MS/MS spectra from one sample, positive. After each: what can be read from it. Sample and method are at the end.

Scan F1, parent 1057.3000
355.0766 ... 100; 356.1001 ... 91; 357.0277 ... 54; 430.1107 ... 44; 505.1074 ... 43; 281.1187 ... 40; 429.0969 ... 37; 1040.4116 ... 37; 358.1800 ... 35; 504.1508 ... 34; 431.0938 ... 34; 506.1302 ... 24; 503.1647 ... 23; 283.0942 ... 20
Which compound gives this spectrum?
Likely siloxane background ion. This scan alone may not settle the call. Estimated probability 0.93. Elutes at 1514 s.

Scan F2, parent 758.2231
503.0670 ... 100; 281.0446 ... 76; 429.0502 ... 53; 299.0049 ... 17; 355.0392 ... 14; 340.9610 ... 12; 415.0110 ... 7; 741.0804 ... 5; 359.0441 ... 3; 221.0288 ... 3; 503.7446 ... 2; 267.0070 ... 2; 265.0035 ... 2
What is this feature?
Likely siloxane background ion. This scan alone may not settle the call. Estimated probability 0.93. Elutes at 1370 s.

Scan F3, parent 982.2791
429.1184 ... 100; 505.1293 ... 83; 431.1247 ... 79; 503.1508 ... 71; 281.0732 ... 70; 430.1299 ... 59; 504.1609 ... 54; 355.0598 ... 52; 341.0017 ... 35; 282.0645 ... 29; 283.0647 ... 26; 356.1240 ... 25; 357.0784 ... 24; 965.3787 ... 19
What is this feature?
Tentative composition C43H52NO25+. This scan alone may not settle the call. Estimated probability 0.62. Elutes at 1476 s.
Annotated peaks: 283.0647 C9H15O10+ | 357.0784 C22H13O5+ | 429.1184 C22H21O9+ | 430.1299 C25H20NO6+ | 503.1508 C32H23O6+

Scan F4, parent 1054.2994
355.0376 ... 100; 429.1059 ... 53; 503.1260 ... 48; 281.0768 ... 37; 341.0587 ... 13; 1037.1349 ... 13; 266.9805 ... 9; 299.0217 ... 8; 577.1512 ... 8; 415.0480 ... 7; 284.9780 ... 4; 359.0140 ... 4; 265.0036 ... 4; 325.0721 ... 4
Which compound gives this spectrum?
Likely siloxane background ion. This scan alone may not settle the call. Estimated probability 0.93. Elutes at 1513 s.

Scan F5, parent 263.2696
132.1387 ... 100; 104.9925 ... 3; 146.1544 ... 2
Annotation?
Tentative composition C14H35N2O2+. Estimated probability 0.74. Elutes at 1555 s.
Annotated peaks: 132.1387 C7H18NO+ (C7H17NO lost)

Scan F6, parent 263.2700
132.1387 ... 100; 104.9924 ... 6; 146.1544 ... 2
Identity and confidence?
Tentative composition C14H35N2O2+. Estimated probability 0.74. Elutes at 1499 s.
Annotated peaks: 132.1387 C7H18NO+ (C7H17NO lost)

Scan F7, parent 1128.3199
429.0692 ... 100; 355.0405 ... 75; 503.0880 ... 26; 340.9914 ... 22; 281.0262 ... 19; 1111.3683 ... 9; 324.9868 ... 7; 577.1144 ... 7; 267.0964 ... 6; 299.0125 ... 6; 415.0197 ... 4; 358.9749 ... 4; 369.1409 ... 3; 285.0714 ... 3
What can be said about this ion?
Likely siloxane background ion. This scan alone may not settle the call. Estimated probability 0.93. Elutes at 1529 s.

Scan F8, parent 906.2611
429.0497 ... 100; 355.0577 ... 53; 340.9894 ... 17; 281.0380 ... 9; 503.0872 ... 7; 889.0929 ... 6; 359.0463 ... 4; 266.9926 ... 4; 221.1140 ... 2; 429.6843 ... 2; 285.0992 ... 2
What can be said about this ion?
Likely siloxane background ion. This scan alone may not settle the call. Estimated probability 0.93. Elutes at 1455 s.

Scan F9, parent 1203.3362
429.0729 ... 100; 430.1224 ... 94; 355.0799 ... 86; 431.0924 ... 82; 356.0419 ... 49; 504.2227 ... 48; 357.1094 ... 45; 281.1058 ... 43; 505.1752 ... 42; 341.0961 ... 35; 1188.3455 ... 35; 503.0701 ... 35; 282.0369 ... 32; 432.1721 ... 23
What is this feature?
Likely siloxane background ion. This scan alone may not settle the call. Estimated probability 0.93. Elutes at 1550 s.

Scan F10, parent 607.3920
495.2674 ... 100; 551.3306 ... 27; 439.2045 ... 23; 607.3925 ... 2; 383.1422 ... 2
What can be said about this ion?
Likely formula C38H55O4P ([M+H]+, ion C38H56O4P+). Estimated probability 0.88. Elutes at 1268 s.
Candidates for C38H55O4P [M+H]+, with the chance of each: CC(C)(C)c1ccc(OP(=O)(Oc2ccc(C(C)(C)C)cc2C(C)(C)C)Oc2ccc(C(C)(C)C)cc2C(C)(C)C)cc1 (in silico), p=16% | (2-tert-butylphenyl) bis(2,4-ditert-butylphenyl) phosphate, CC(C)(C)c1ccc(OP(=O)(Oc2ccccc2C(C)(C)C)Oc2ccc(C(C)(C)C)cc2C(C)(C)C)c(C(C)(C)C)c1, p=4% | none of these, p=80%
Annotated peaks: 439.2045 C26H32O4P+ (C12H24 lost) | 495.2674 C30H40O4P+ (C8H16 lost) | 551.3306 C34H48O4P+ (C4H8 lost) | 607.3925 C38H56O4P+ (precursor)

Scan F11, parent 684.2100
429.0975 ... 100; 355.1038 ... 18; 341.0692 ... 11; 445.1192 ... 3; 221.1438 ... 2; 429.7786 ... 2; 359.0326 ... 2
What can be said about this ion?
Likely siloxane background ion. This scan alone may not settle the call. Estimated probability 0.93. Elutes at 1299 s.

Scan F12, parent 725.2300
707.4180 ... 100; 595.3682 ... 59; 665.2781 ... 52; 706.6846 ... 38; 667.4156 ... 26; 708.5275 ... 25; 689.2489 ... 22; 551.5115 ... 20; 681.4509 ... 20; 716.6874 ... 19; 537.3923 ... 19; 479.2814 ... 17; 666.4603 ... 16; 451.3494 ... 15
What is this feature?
Tentative composition C33H41O18+. This scan alone may not settle the call. Elutes at 1300 s.

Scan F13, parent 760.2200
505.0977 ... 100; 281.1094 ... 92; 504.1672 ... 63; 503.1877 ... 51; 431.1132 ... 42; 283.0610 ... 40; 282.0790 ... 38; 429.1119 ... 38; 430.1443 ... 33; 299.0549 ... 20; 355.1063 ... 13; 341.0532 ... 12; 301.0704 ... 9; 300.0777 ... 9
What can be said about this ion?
Likely siloxane background ion. This scan alone may not settle the call. Estimated probability 0.93. Elutes at 1360 s.

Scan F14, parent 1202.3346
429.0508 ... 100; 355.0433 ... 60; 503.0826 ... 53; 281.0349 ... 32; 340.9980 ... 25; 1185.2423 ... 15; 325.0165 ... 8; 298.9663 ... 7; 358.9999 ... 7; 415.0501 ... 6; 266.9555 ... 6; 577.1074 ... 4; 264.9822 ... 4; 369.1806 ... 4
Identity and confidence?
Likely siloxane background ion. This scan alone may not settle the call. Estimated probability 0.93. Elutes at 1548 s.

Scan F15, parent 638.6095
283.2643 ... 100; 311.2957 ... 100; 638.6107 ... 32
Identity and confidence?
Tentative composition C40H80NO4+. Estimated probability 0.85. Elutes at 1420 s.
Annotated peaks: 283.2643 C18H35O2+ | 311.2957 C20H39O2+ | 638.6107 C40H80NO4+ (precursor)

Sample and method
Instrument: LTQ Velos ETD
Method: LC-MS/MS lipidomics positive mode
Run type: blank
Project: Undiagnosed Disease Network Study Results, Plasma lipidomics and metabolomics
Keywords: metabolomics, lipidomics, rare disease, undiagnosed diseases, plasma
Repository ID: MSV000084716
